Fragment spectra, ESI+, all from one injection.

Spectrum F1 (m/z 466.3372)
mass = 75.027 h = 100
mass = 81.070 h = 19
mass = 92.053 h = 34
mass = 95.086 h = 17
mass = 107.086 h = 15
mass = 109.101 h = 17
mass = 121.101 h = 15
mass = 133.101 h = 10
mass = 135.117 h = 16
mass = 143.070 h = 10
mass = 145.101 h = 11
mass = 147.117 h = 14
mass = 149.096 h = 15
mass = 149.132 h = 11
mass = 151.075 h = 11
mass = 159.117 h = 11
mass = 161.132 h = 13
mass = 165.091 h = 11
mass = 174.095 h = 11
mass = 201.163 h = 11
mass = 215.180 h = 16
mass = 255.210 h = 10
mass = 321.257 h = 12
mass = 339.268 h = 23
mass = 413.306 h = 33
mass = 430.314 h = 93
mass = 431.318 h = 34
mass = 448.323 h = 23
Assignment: C27H48NO3S+; most likely C27H47NO3S as [M+H]+. No structure assigned. Class: Steroids and steroid derivatives. Confidence 0.82. tR 304 s.
Ranked candidates for C27H47NO3S [M+H]+: CSCCNC(=O)CCC(C)C1CCC2C3CCC4CC(O)CCC4(C)C3CC(O)C12C, p=0.16; CSCCNC(=O)CCC(C)C1CCC2C3C(O)CC4CC(O)CCC4(C)C3CCC12C, p=0.11; CSCCNC(=O)CCC(C)C1CCC2C3CC(O)C4CC(O)CCC4(C)C3CCC12C (in silico), p=0.03; not listed, p=0.70
Annotated peaks: 75.027 C3H7S+; 81.070 C6H9+; 92.053 C3H10NS+; 95.086 C7H11+; 107.086 C8H11+; 109.101 C8H13+; 135.117 C10H15+; 143.070 C7H11O3+; 145.101 C11H13+; 147.117 C11H15+; 149.096 C10H13O+; 149.132 C11H17+; 151.075 C9H11O2+; 159.117 C12H15+; 161.132 C12H17+; 165.091 C10H13O2+; 174.095 C8H16NOS+; 201.163 C15H21+; 215.180 C16H23+; 255.210 C19H27+; 321.257 C24H33+; 339.268 C24H35O+; 413.306 C24H45O3S+; 430.314 C27H44NOS+; 448.323 C27H46NO2S+

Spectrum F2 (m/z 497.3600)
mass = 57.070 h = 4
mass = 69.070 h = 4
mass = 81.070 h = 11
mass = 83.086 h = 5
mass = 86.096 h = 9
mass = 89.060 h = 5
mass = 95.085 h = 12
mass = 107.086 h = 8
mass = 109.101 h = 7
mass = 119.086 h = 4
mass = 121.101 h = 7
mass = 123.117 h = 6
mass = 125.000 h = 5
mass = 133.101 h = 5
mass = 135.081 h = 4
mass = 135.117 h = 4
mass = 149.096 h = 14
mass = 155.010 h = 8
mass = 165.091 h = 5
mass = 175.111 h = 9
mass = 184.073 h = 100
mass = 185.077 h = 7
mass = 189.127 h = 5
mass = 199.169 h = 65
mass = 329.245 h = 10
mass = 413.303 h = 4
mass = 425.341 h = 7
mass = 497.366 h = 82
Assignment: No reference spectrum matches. No confident formula. Low-mass fragments fit 123.117 C9H15+, 109.101 C8H13+, 107.086 C8H11+, 95.085 C7H11+, 89.060 C4H9O2+, 86.096 C5H12N+, 81.070 C6H9+. tR 306 s.

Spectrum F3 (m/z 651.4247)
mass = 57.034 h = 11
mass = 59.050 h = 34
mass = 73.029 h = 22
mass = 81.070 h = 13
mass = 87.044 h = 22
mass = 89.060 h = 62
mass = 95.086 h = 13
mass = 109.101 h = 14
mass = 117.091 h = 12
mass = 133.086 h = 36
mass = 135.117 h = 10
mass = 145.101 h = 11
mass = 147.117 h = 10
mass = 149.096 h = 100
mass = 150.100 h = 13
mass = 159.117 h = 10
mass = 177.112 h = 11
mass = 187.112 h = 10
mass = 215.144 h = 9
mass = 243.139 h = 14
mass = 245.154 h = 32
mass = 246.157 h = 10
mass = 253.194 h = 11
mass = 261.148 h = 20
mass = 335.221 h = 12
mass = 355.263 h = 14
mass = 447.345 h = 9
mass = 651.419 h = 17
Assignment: Tentative composition C40H59O7+. This ion alone may not settle the call. Confidence 0.75. tR 322 s.
Annotated peaks: 57.034 C3H5O+; 59.050 C3H7O+; 73.029 C3H5O2+; 81.070 C6H9+; 87.044 C4H7O2+; 95.086 C7H11+; 109.101 C8H13+; 117.091 C6H13O2+; 135.117 C10H15+; 145.101 C11H13+; 147.117 C11H15+; 149.096 C10H13O+; 159.117 C12H15+; 187.112 C13H15O+; 215.144 C15H19O+; 243.139 C16H19O2+; 245.154 C16H21O2+; 253.194 C19H25+; 261.148 C16H21O3+; 335.221 C20H31O4+; 355.263 C24H35O2+; 447.345 C28H47O4+; 651.419 precursor

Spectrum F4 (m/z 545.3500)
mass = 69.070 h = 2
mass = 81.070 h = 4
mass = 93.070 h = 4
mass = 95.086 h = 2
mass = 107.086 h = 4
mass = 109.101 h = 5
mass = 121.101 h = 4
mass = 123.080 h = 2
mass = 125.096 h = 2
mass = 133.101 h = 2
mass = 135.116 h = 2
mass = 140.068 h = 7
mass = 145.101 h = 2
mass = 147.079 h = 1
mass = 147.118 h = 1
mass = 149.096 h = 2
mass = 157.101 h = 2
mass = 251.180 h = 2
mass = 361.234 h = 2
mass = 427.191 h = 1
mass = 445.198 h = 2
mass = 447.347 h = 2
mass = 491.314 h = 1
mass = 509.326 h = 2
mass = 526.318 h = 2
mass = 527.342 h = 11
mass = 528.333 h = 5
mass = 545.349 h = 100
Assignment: Tentative composition C32H49O7+. This scan alone may not settle the call. Confidence 0.77. tR 258 s.
Annotated peaks: 69.070 C5H9+; 81.070 C6H9+; 93.070 C7H9+; 95.086 C7H11+; 107.086 C8H11+; 109.101 C8H13+; 123.080 C8H11O+; 125.096 C8H13O+; 135.116 C10H15+; 145.101 C11H13+; 147.079 C10H11O+; 147.118 C11H15+; 149.096 C10H13O+; 157.101 C12H13+; 251.180 C19H23+; 447.347 C28H47O4+; 491.314 C32H43O4+; 509.326 C32H45O5+; 545.349 precursor

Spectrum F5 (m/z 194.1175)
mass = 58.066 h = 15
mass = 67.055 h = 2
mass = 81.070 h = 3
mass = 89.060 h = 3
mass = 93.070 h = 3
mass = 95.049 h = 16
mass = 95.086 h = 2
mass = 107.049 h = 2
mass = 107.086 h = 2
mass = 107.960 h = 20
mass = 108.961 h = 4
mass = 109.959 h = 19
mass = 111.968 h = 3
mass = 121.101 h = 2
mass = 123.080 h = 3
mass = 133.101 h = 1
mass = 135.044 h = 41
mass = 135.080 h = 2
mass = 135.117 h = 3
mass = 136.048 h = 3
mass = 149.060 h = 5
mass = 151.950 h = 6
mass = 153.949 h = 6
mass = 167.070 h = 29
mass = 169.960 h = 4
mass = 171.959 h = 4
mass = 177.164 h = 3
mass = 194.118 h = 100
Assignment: C11H16NO2+; most likely C11H15NO2 as [M+H]+. No structure assigned. tR 294 s.

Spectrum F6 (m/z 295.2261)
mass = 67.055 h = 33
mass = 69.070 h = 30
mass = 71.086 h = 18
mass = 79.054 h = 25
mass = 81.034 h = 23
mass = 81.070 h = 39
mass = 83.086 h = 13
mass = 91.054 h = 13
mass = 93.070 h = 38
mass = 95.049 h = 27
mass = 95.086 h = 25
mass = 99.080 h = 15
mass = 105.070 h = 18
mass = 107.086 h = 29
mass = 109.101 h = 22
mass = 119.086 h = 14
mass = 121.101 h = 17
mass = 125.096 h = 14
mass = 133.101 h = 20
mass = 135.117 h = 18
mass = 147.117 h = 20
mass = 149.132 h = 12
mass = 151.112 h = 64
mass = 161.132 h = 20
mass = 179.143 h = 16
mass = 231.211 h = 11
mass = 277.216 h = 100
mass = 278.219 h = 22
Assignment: C18H31O3+; most likely C18H30O3 as [M+H]+. No structure assigned. Class: Fatty Acyls. Confidence 0.99. tR 317 s.
Annotated peaks: 67.055 C5H7+; 69.070 C5H9+; 71.086 C5H11+; 79.054 C6H7+; 81.034 C5H5O+; 81.070 C6H9+; 83.086 C6H11+; 91.054 C7H7+; 93.070 C7H9+; 95.049 C6H7O+; 95.086 C7H11+; 99.080 C6H11O+; 105.070 C8H9+; 107.086 C8H11+; 109.101 C8H13+; 119.086 C9H11+; 125.096 C8H13O+; 135.117 C10H15+; 147.117 C11H15+; 149.132 C11H17+; 151.112 C10H15O+; 161.132 C12H17+; 179.143 C12H19O+; 231.211 C17H27+; 277.216 C18H29O2+

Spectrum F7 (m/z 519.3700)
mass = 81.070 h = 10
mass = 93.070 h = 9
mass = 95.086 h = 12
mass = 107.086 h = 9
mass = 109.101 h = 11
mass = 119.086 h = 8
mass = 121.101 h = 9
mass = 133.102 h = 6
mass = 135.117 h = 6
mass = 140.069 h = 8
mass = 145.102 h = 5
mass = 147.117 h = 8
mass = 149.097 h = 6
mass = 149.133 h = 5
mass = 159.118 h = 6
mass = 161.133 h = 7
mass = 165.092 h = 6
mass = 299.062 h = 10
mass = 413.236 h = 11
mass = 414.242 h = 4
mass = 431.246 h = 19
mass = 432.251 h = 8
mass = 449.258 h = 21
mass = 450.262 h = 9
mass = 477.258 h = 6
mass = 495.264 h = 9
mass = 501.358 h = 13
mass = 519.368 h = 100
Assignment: Tentative composition C29H52NaO6+. This scan alone may not settle the call. Confidence 0.70. tR 265 s.
Annotated peaks: 81.070 C6H9+; 93.070 C7H9+; 95.086 C7H11+; 107.086 C8H11+; 109.101 C8H13+; 119.086 C9H11+; 135.117 C10H15+; 145.102 C11H13+; 147.117 C11H15+; 149.097 C10H13O+; 149.133 C11H17+; 159.118 C12H15+; 161.133 C12H17+; 165.092 C10H13O2+; 501.358 C29H50NaO5+; 519.368 precursor

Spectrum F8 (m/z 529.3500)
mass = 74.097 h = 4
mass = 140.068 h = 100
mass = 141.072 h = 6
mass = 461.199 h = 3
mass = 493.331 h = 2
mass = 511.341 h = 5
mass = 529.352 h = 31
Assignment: Tentative composition C30H50NaO6+. This scan alone may not settle the call. Much of the strong signal is not assigned to this ion. tR 287 s.

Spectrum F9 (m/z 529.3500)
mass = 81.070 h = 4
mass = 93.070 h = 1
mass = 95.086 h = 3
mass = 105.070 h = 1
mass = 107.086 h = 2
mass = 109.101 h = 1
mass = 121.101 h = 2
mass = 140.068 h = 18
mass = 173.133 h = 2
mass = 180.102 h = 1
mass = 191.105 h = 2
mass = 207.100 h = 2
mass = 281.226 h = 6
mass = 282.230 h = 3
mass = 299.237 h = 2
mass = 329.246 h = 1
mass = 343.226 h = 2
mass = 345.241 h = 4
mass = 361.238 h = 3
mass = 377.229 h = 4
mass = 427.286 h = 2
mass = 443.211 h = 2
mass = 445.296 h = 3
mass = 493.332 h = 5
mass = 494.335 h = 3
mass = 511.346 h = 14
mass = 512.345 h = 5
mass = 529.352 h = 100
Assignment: C30H50NaO6+; most likely C30H50O6 as [M+Na]+. No structure assigned. Confidence 0.92. tR 277 s.
Annotated peaks: 81.070 C6H9+; 93.070 C7H9+; 95.086 C7H11+; 105.070 C8H9+; 107.086 C8H11+; 109.101 C8H13+; 173.133 C13H17+; 299.237 C21H31O+; 377.229 C20H34NaO5+; 529.352 precursor

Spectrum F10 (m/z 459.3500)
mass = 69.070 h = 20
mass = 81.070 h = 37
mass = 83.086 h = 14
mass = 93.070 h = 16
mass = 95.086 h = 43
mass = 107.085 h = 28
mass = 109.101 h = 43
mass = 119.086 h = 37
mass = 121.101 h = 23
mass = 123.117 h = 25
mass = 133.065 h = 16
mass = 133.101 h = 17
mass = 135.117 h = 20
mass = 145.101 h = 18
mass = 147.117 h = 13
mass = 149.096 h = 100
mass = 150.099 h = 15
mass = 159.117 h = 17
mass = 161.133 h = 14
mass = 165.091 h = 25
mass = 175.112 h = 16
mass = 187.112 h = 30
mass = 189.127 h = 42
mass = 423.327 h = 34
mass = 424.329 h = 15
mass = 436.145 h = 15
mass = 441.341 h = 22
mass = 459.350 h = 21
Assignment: Tentative composition C29H47O4+. Confidence 0.52. tR 306 s.
Annotated peaks: 69.070 C5H9+; 81.070 C6H9+; 83.086 C6H11+; 93.070 C7H9+; 95.086 C7H11+; 107.085 C8H11+; 109.101 C8H13+; 119.086 C9H11+; 123.117 C9H15+; 133.065 C9H9O+; 135.117 C10H15+; 145.101 C11H13+; 147.117 C11H15+; 149.096 C10H13O+; 159.117 C12H15+; 161.133 C12H17+; 165.091 C10H13O2+; 175.112 C12H15O+; 187.112 C13H15O+; 189.127 C13H17O+; 423.327 C29H43O2+; 459.350 precursor

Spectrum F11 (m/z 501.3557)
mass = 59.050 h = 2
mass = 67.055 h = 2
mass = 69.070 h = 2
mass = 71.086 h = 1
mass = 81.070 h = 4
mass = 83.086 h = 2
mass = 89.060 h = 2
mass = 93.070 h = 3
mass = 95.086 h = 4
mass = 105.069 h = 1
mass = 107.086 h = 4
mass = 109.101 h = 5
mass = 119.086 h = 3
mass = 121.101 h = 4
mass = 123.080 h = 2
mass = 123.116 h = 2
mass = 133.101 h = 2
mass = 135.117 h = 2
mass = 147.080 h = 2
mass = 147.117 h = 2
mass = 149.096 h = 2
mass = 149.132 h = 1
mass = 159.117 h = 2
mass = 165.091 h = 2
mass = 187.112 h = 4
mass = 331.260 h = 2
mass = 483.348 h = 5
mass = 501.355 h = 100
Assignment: Tentative composition C31H49O5+. This scan alone may not settle the call. Confidence 0.52. tR 308 s.
Annotated peaks: 59.050 C3H7O+; 67.055 C5H7+; 69.070 C5H9+; 71.086 C5H11+; 81.070 C6H9+; 83.086 C6H11+; 93.070 C7H9+; 95.086 C7H11+; 105.069 C8H9+; 107.086 C8H11+; 109.101 C8H13+; 119.086 C9H11+; 123.080 C8H11O+; 123.116 C9H15+; 135.117 C10H15+; 147.080 C10H11O+; 147.117 C11H15+; 149.096 C10H13O+; 149.132 C11H17+; 159.117 C12H15+; 165.091 C10H13O2+; 187.112 C13H15O+; 483.348 C31H47O4+; 501.355 precursor

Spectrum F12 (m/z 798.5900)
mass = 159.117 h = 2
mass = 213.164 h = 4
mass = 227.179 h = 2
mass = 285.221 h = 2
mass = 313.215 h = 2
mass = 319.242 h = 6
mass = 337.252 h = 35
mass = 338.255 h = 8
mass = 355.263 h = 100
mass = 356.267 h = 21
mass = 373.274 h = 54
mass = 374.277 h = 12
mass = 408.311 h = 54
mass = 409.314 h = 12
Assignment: [2M+NH4]+ of C24H38O4; a weak lead is 7alpha-hydroxy-3-oxo-5beta-cholan-24-oate, CC(CCC(=O)O)C1CCC2C3C(O)CC4CC(=O)CCC4(C)C3CCC12C or something close to it. This ion alone may not settle the call. Confidence 0.54. tR 300 s.
Annotated peaks: 319.242 C24H31+; 337.252 C24H33O+; 355.263 C24H35O2+; 373.274 C24H37O3+; 408.311 C24H42NO4+

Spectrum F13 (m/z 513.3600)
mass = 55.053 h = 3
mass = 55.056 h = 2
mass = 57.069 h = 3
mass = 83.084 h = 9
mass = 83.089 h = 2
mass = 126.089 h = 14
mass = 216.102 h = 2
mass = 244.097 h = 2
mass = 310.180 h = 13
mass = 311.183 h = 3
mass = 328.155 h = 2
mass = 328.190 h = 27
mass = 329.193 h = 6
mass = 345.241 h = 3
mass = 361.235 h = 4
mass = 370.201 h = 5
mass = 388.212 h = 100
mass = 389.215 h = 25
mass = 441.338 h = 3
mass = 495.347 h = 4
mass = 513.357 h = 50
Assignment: Tentative composition C32H49O5+. This scan alone may not settle the call. Much of the strong signal is not assigned to this ion. tR 300 s.

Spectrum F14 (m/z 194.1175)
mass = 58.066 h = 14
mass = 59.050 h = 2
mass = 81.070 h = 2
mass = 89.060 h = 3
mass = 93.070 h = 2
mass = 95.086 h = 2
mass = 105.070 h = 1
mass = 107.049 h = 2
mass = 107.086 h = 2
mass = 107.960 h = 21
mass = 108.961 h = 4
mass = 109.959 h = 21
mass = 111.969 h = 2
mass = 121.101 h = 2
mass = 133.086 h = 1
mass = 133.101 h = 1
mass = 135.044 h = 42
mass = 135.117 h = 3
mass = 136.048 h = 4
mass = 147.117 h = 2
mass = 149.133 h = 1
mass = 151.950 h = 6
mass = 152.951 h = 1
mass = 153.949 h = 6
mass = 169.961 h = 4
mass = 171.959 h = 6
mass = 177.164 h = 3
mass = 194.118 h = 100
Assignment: C11H16NO2+; most likely C11H15NO2 as [M+H]+. No structure assigned. tR 259 s.

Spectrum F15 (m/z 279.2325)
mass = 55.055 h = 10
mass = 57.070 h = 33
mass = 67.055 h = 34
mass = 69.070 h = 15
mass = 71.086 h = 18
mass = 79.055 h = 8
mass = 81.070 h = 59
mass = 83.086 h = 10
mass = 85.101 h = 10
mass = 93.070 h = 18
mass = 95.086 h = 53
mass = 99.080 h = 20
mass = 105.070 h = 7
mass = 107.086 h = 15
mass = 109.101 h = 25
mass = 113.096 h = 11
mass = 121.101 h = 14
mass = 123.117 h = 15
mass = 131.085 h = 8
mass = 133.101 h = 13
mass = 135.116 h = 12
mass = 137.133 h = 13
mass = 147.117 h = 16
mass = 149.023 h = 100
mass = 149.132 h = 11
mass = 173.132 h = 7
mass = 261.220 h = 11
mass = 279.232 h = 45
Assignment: The ion is C18H31O2+. Class: Fatty Acyls. Confidence 1.00. tR 292 s.
Annotated peaks: 55.055 C4H7+; 57.070 C4H9+; 67.055 C5H7+; 69.070 C5H9+; 71.086 C5H11+; 79.055 C6H7+; 81.070 C6H9+; 83.086 C6H11+; 85.101 C6H13+; 93.070 C7H9+; 95.086 C7H11+; 99.080 C6H11O+; 105.070 C8H9+; 107.086 C8H11+; 109.101 C8H13+; 113.096 C7H13O+; 123.117 C9H15+; 131.085 C10H11+; 135.116 C10H15+; 137.133 C10H17+; 147.117 C11H15+; 149.132 C11H17+; 261.220 C18H29O+; 279.232 precursor

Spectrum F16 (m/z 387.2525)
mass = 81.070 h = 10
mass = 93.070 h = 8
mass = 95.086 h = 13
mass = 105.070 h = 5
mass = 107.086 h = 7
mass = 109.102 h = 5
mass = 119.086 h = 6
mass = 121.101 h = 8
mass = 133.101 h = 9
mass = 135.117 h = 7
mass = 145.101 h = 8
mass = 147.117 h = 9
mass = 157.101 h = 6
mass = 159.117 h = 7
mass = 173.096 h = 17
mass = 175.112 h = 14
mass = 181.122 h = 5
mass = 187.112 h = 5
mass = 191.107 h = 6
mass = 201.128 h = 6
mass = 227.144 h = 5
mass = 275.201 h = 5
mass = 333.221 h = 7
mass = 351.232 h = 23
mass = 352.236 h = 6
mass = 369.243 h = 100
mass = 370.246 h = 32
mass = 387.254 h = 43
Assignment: C24H35O4+; most likely C24H34O4 as [M+H]+. No structure assigned. Class: Steroids and steroid derivatives. Confidence 0.88. tR 249 s.
Annotated peaks: 81.070 C6H9+; 93.070 C7H9+; 95.086 C7H11+; 105.070 C8H9+; 107.086 C8H11+; 109.102 C8H13+; 119.086 C9H11+; 135.117 C10H15+; 145.101 C11H13+; 147.117 C11H15+; 157.101 C12H13+; 159.117 C12H15+; 173.096 C12H13O+; 175.112 C12H15O+; 181.122 C11H17O2+; 187.112 C13H15O+; 191.107 C12H15O2+; 201.128 C14H17O+; 227.144 C16H19O+; 275.201 C18H27O2+; 333.221 C24H29O+; 351.232 C24H31O2+; 369.243 C24H33O3+; 387.254 precursor

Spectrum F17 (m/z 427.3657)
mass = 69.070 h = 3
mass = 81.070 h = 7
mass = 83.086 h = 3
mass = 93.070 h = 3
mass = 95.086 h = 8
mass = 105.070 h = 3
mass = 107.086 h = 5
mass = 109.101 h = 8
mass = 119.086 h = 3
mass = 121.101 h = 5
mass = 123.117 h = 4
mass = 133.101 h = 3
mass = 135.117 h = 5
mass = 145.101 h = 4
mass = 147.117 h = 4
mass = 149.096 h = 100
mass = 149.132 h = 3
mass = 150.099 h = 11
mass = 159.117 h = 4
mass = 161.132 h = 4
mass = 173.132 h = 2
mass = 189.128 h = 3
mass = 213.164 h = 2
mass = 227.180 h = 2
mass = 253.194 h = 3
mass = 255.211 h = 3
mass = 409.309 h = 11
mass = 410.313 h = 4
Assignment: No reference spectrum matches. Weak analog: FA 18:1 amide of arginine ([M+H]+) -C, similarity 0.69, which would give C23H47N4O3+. No confident formula. Low-mass fragments fit 109.101 C8H13+, 107.086 C8H11+, 95.086 C7H11+, 81.070 C6H9+. tR 304 s.

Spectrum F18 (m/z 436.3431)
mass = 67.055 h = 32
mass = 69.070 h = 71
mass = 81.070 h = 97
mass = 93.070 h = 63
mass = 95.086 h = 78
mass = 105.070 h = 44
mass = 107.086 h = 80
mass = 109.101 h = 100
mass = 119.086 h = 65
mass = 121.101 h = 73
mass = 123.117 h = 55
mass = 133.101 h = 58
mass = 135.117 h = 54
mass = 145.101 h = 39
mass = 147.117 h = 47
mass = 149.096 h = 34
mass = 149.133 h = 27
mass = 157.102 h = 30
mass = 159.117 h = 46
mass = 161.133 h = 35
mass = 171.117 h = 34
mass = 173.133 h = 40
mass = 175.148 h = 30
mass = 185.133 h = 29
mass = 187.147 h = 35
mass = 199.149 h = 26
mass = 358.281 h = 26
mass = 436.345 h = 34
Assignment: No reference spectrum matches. Candidate ion formulas, none certain: C26H46NO4+ (100% of fragment height). If right, neutral C26H45NO4, [M+H]+. Assuming C26H46NO4+: peaks explained: 199.149 C15H19+, 187.147 C14H19+, 185.133 C14H17+, 175.148 C13H19+, 173.133 C13H17+, 171.117 C13H15+, 161.133 C12H17+, 159.117 C12H15+, 157.102 C12H13+, 149.133 C11H17+, 149.096 C10H13O+, 147.117 C11H15+, 145.101 C11H13+, 135.117 C10H15+, 123.117 C9H15+, 119.086 C9H11+, 109.101 C8H13+, 107.086 C8H11+, 105.070 C8H9+, 95.086 C7H11+, 93.070 C7H9+, 81.070 C6H9+, 69.070 C5H9+, 67.055 C5H7+. tR 298 s.

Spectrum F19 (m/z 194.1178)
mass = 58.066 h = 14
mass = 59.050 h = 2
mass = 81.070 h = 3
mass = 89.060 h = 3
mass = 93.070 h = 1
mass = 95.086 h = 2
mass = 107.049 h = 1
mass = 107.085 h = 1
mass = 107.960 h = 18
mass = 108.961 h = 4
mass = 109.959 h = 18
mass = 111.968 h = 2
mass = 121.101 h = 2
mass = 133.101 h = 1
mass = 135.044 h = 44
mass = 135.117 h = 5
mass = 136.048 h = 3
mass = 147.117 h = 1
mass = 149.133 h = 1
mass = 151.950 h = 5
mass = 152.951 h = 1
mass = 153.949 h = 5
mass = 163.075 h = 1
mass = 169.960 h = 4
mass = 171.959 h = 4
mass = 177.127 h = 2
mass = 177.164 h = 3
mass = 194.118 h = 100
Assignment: C11H16NO2+; most likely C11H15NO2 as [M+H]+. No structure assigned. Confidence 0.90. tR 282 s.
Annotated peaks: 58.066 C3H8N+; 81.070 C6H9+; 95.086 C7H11+; 135.044 C8H7O2+; 135.117 C10H15+; 194.118 precursor

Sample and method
Organism or sample type: Rattus norvegicus
MS platform: Q Exactive
Preparation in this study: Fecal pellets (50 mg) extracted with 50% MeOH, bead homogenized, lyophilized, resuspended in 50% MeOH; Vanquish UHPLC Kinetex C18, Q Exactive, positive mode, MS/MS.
Material: feces
Dataset: ONR RatStudy
Tags: Sleep Deprivation
Accession: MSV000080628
